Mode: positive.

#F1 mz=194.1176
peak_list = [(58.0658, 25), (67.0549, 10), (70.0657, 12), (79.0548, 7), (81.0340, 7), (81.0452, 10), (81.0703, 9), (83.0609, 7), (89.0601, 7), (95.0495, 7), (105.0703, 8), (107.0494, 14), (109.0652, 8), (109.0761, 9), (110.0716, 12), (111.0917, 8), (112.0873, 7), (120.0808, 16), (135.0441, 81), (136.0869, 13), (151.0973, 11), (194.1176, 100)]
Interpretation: C11H16NO2+; most likely C11H15NO2 as [M+H]+. No structure assigned. RT 4.7 min.
Assigned peaks: 58.0658 = C3H8N+ | 67.0549 = C5H7+ | 70.0657 = C4H8N+ | 79.0548 = C6H7+ | 81.0340 = C5H5O+ | 81.0703 = C6H9+ | 95.0495 = C6H7O+ | 105.0703 = C8H9+ | 107.0494 = C7H7O+ | 109.0652 = C7H9O+ | 120.0808 = C8H10N+ | 135.0441 = C8H7O2+ | 194.1176 = C11H16NO2+ precursor

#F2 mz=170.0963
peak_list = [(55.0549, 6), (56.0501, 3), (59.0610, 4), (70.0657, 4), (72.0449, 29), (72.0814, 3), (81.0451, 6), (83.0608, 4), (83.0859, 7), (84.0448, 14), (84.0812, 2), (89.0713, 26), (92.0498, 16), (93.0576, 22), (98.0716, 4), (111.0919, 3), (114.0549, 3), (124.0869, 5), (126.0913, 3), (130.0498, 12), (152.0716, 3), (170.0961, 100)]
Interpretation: Composition C12H12N+; not identified further. RT 4.9 min.

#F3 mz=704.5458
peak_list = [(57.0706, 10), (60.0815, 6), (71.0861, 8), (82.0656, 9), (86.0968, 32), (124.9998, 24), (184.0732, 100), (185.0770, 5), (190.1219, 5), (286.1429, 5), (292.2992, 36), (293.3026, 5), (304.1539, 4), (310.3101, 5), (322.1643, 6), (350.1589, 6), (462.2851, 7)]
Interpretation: Small ions: 86.0968 C5H12N+, 82.0656 C5H8N+, 71.0861 C5H11+, 60.0815 C3H10N+, 57.0706 C4H9+. RT 4.7 min.

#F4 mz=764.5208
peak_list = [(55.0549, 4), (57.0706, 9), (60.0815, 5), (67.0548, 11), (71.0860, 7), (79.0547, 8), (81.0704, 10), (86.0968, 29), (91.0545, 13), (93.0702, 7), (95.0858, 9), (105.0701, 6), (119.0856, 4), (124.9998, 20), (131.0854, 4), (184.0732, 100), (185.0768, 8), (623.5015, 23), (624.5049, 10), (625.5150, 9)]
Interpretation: Ion formula probably C43H75NO8P+. RT 4.8 min.
Assigned peaks: 55.0549 = C4H7+ | 57.0706 = C4H9+ | 60.0815 = C3H10N+ | 67.0548 = C5H7+ | 71.0860 = C5H11+ | 79.0547 = C6H7+ | 81.0704 = C6H9+ | 86.0968 = C5H12N+ | 91.0545 = C7H7+ | 93.0702 = C7H9+ | 95.0858 = C7H11+ | 105.0701 = C8H9+ | 119.0856 = C9H11+ | 124.9998 = C2H6O4P+ | 131.0854 = C10H11+ | 184.0732 = C5H15NO4P+

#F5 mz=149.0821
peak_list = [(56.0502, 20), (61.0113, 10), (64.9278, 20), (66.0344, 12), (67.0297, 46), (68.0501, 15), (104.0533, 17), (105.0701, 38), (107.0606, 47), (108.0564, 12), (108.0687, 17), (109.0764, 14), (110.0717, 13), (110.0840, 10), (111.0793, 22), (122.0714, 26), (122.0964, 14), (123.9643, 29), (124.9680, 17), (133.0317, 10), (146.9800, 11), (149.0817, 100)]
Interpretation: C7H9N4+; most likely C7H8N4 as [M+H]+. No structure assigned. RT 4.6 min.
Assigned peaks: 56.0502 = C3H6N+ | 66.0344 = C4H4N+ | 67.0297 = C3H3N2+ | 68.0501 = C4H6N+ | 107.0606 = C6H7N2+ | 108.0564 = C5H6N3+ | 108.0687 = C6H8N2+• | 109.0764 = C6H9N2+ | 110.0717 = C5H8N3+ | 122.0714 = C6H8N3+ | 149.0817 = C7H9N4+ precursor
Candidates for C7H8N4 [M+H]+, with the chance of each: (4,6-Dimethylpyrimidin-2-yl)cyanamide, Cc1cc(C)nc(NC#N)n1 12% | 5,7-dimethyl-[1,2,4]triazolo[1,5-a]pyrimidine, Cc1cc(C)n2ncnc2n1 5% | (2,6-dimethylpyrimidin-4-yl)cyanamide, Cc1cc(NC#N)nc(C)n1 4% | something else 79%

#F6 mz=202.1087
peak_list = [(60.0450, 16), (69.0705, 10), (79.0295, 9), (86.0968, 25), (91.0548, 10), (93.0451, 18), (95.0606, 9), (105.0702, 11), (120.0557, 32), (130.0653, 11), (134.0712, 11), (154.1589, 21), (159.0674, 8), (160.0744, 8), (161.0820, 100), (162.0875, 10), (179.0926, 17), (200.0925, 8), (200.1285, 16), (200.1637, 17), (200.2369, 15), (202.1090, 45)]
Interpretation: Ion formula probably C10H12N5+. A better scan would help confirm this. RT 4.8 min.
Assigned peaks: 69.0705 = C5H9+ | 79.0295 = C4H3N2+ | 91.0548 = C7H7+ | 93.0451 = C5H5N2+ | 95.0606 = C5H7N2+ | 120.0557 = C6H6N3+ | 134.0712 = C7H8N3+ | 159.0674 = C8H7N4+ | 161.0820 = C8H9N4+ | 202.1090 = C10H12N5+ precursor

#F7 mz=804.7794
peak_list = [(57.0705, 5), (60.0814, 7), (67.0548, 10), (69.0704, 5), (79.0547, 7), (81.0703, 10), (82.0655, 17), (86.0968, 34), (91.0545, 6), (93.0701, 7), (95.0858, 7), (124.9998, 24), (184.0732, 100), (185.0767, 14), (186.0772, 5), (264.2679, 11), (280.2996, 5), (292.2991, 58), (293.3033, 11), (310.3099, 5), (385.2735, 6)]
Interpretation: Small ions: 95.0858 C7H11+, 93.0701 C7H9+, 91.0545 C7H7+, 86.0968 C5H12N+, 82.0655 C5H8N+, 81.0703 C6H9+, 79.0547 C6H7+, 69.0704 C5H9+, 67.0548 C5H7+, 60.0814 C3H10N+. RT 4.7 min.

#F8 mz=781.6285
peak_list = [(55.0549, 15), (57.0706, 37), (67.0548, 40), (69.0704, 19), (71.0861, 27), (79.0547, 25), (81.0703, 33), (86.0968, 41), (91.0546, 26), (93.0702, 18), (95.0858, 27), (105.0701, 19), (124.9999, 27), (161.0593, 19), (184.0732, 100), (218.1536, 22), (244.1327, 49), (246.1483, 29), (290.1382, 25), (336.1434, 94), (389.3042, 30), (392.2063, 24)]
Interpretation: Small ions: 105.0701 C8H9+, 95.0858 C7H11+, 93.0702 C7H9+, 91.0546 C7H7+, 86.0968 C5H12N+, 81.0703 C6H9+, 79.0547 C6H7+, 71.0861 C5H11+, 69.0704 C5H9+, 67.0548 C5H7+, 57.0706 C4H9+, 55.0549 C4H7+. Commonly read as 91.0546 (benzyl or tropylium), though other structures fit. RT 4.8 min.

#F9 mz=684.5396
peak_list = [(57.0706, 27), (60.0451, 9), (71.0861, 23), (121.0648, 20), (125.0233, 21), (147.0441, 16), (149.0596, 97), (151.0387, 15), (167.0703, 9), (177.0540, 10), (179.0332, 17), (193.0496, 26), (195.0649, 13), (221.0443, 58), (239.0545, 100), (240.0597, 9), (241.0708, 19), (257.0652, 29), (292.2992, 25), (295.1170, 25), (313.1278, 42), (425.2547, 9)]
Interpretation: Small ions: 125.0233 C6H5O3+, 121.0648 C8H9O+, 71.0861 C5H11+, 60.0451 C2H6NO+, 57.0706 C4H9+. RT 4.6 min.

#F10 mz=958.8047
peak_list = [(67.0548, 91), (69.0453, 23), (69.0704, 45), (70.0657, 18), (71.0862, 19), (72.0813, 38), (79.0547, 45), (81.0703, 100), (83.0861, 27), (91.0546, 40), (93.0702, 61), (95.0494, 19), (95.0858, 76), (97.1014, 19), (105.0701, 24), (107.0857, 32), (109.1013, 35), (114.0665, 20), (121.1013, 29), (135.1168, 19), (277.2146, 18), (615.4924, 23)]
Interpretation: Small ions: 135.1168 C10H15+, 121.1013 C9H13+, 114.0665 C4H8N3O+, 109.1013 C8H13+, 107.0857 C8H11+, 105.0701 C8H9+, 97.1014 C7H13+, 95.0858 C7H11+, 95.0494 C6H7O+, 93.0702 C7H9+, 91.0546 C7H7+, 83.0861 C6H11+, 81.0703 C6H9+, 79.0547 C6H7+, 72.0813 C4H10N+, 71.0862 C5H11+, 70.0657 C4H8N+, 69.0704 C5H9+, 69.0453 C3H5N2+, 67.0548 C5H7+. Commonly read as 91.0546 (benzyl or tropylium), 70.0657 (proline immonium), though other structures fit. RT 4.8 min.

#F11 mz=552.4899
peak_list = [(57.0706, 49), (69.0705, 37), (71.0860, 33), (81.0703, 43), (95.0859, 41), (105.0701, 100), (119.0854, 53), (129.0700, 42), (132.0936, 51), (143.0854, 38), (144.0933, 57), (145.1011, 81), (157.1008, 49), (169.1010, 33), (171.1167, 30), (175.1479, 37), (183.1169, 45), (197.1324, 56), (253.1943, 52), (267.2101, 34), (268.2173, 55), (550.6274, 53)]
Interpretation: Candidate ion formulas, none certain: C34H67NO2P+ (80% of fragment height). Small ions: 171.1167 C13H15+, 169.1010 C13H13+, 157.1008 C12H13+, 145.1011 C11H13+, 143.0854 C11H11+, 129.0700 C10H9+, 119.0854 C9H11+, 105.0701 C8H9+, 95.0859 C7H11+, 81.0703 C6H9+, 71.0860 C5H11+, 69.0705 C5H9+, 57.0706 C4H9+. RT 4.7 min.

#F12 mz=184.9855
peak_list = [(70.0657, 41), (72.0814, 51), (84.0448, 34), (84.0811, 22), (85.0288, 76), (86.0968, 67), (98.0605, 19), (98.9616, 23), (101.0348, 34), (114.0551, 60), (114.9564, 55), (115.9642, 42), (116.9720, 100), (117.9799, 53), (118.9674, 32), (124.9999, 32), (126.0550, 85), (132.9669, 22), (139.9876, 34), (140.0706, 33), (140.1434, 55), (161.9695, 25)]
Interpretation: Reads as inorganic or metal-containing ion. A better scan would help confirm this. RT 4.8 min.

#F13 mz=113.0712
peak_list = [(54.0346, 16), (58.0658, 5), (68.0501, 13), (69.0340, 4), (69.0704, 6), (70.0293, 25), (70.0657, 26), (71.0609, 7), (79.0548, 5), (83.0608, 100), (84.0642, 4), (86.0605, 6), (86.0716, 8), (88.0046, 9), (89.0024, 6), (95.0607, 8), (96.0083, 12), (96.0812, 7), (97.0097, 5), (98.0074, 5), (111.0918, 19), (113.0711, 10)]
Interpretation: C5H9N2O+; most likely C5H8N2O as [M+H]+. No structure assigned. RT 4.9 min.
Assigned peaks: 54.0346 = C3H4N+ | 58.0658 = C3H8N+ | 68.0501 = C4H6N+ | 69.0340 = C4H5O+ | 70.0293 = C3H4NO+ | 70.0657 = C4H8N+ | 71.0609 = C3H7N2+ | 83.0608 = C4H7N2+ | 86.0605 = C4H8NO+ | 95.0607 = C5H7N2+ | 113.0711 = C5H9N2O+ precursor

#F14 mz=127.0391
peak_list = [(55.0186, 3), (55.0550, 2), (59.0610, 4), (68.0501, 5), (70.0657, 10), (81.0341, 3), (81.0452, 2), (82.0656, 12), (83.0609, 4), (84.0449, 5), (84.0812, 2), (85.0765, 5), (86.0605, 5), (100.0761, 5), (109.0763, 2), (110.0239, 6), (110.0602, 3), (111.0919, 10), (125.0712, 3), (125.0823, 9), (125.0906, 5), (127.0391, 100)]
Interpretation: Precursor loses CH2O2 to 81.0341. Small ions: 81.0452 C4H5N2+, 81.0341 C5H5O+, 55.0550 C4H7+. RT 4.7 min.

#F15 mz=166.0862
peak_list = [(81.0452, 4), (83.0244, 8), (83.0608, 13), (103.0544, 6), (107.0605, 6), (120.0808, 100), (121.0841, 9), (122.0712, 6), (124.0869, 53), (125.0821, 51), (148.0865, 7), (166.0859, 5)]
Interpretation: Likely Phenylalanine, NC(Cc1ccccc1)C(=O)O (C9H11NO2, [M+H]+). RT 4.8 min.

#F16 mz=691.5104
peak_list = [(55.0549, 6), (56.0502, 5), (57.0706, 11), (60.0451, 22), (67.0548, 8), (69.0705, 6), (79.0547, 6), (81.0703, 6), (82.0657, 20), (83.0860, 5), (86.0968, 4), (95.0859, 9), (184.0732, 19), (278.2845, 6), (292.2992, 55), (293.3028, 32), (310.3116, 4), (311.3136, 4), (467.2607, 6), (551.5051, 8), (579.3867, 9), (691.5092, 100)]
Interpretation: Small ions: 95.0859 C7H11+, 86.0968 C5H12N+, 83.0860 C6H11+, 82.0657 C5H8N+, 81.0703 C6H9+, 79.0547 C6H7+, 69.0705 C5H9+, 67.0548 C5H7+, 60.0451 C2H6NO+, 57.0706 C4H9+, 56.0502 C3H6N+, 55.0549 C4H7+. RT 4.7 min.

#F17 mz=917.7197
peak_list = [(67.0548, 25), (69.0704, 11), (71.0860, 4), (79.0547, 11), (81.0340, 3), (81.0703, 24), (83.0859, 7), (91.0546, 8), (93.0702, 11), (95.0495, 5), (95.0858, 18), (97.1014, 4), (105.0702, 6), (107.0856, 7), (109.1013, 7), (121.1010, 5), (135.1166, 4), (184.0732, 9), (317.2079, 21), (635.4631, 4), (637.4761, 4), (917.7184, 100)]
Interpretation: Small ions: 135.1166 C10H15+, 121.1010 C9H13+, 109.1013 C8H13+, 107.0856 C8H11+, 105.0702 C8H9+, 97.1014 C7H13+, 95.0858 C7H11+, 95.0495 C6H7O+, 93.0702 C7H9+, 91.0546 C7H7+, 83.0859 C6H11+, 81.0703 C6H9+, 81.0340 C5H5O+, 79.0547 C6H7+, 71.0860 C5H11+, 69.0704 C5H9+, 67.0548 C5H7+. Commonly read as 91.0546 (benzyl or tropylium), though other structures fit. RT 4.6 min.

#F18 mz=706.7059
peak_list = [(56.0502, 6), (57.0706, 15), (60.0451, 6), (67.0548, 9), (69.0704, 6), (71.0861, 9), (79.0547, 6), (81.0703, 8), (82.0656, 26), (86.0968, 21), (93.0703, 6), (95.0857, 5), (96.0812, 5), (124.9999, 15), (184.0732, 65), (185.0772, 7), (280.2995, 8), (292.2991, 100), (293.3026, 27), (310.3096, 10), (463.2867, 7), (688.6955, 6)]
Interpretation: Small ions: 96.0812 C6H10N+, 93.0703 C7H9+, 86.0968 C5H12N+, 82.0656 C5H8N+, 81.0703 C6H9+, 79.0547 C6H7+, 71.0861 C5H11+, 69.0704 C5H9+, 67.0548 C5H7+, 60.0451 C2H6NO+, 57.0706 C4H9+, 56.0502 C3H6N+. RT 4.7 min.

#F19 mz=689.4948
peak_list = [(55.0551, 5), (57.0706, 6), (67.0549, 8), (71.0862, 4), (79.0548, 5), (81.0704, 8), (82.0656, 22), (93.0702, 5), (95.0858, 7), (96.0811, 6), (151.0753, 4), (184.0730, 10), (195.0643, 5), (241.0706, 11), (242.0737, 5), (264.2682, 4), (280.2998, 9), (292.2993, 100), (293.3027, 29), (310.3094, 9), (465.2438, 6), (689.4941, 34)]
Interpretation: Small ions: 96.0811 C6H10N+, 95.0858 C7H11+, 93.0702 C7H9+, 82.0656 C5H8N+, 81.0704 C6H9+, 79.0548 C6H7+, 67.0549 C5H7+, 57.0706 C4H9+. RT 4.7 min.

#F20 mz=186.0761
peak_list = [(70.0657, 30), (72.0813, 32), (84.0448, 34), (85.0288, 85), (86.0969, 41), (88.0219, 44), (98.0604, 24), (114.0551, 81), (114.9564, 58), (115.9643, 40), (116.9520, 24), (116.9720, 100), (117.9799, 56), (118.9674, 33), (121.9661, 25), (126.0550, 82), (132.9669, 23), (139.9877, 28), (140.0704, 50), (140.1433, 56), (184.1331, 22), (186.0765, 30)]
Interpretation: Composition C8H12NO4+; not identified further. A better scan would help confirm this. RT 4.7 min.

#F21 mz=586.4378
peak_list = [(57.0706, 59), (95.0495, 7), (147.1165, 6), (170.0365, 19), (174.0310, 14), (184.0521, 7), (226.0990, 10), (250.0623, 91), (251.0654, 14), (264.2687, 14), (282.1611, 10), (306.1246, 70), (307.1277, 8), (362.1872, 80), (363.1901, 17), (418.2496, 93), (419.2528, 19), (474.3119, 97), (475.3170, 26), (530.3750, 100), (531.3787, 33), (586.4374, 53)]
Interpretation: C36H61NO3P+; most likely C36H60NO3P as [M+H]+. No structure assigned. RT 4.7 min.
Assigned peaks: 57.0706 = C4H9+ | 147.1165 = C11H15+ | 174.0310 = C6H9NO3P+ | 250.0623 = C12H13NO3P+ | 264.2687 = C18H34N+ | 362.1872 = C20H29NO3P+ | 418.2496 = C24H37NO3P+ | 530.3750 = C32H53NO3P+ | 586.4374 = C36H61NO3P+ precursor
Candidates for C36H60NO3P [M+H]+, with the chance of each: CCCCN(CCCC)P(=O)(Oc1ccc(C(C)(C)C)cc1C(C)(C)C)Oc1ccc(C(C)(C)C)cc1C(C)(C)C (in silico) 11% | CC(C)(C)c1cc(C(C)(C)C)c(OP(N)(=O)Oc2c(C(C)(C)C)cc(C(C)(C)C)cc2C(C)(C)C)c(C(C)(C)C)c1 (in silico) 3% | something else 86%

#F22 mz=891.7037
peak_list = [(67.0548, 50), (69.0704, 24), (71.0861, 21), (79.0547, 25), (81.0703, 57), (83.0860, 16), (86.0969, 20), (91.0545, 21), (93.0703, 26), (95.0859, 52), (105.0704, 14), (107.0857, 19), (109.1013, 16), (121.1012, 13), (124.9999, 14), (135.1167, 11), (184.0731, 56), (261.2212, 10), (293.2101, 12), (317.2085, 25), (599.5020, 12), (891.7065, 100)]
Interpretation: Small ions: 135.1167 C10H15+, 121.1012 C9H13+, 109.1013 C8H13+, 107.0857 C8H11+, 105.0704 C8H9+, 95.0859 C7H11+, 93.0703 C7H9+, 91.0545 C7H7+, 86.0969 C5H12N+, 83.0860 C6H11+, 81.0703 C6H9+, 79.0547 C6H7+, 71.0861 C5H11+, 69.0704 C5H9+, 67.0548 C5H7+. Commonly read as 91.0545 (benzyl or tropylium), though other structures fit. RT 4.8 min.

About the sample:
Mass spectrometer: Q Exactive Plus
Study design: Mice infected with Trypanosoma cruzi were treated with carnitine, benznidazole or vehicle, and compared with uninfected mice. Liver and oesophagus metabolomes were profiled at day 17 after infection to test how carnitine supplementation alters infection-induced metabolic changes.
Run type: blank
Method: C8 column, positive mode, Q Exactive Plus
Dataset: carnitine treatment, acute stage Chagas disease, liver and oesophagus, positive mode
